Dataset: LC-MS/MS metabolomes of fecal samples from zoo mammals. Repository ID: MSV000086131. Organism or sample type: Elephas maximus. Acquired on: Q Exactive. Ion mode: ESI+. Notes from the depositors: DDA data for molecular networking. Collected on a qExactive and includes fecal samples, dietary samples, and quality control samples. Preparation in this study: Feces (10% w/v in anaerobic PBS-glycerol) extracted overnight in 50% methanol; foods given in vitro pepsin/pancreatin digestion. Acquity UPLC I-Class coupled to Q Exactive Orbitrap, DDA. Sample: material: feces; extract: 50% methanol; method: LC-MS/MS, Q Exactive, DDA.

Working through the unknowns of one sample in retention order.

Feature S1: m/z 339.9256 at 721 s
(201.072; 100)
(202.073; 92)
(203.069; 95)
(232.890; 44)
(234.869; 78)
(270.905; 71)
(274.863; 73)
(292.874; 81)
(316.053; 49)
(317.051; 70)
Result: Likely inorganic or metal-containing ion.

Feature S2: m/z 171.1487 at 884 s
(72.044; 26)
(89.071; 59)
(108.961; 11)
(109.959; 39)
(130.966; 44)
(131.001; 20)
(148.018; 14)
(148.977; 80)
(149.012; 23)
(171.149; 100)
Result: Tentative composition C9H19N2O+.

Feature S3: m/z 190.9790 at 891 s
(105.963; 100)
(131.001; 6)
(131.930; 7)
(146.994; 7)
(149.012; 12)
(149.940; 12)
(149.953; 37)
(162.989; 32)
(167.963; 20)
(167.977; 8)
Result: Likely inorganic or metal-containing ion.

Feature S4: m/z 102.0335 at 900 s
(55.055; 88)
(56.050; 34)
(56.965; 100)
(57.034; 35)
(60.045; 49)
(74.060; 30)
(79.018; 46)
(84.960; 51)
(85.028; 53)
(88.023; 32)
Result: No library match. No formula scored well.
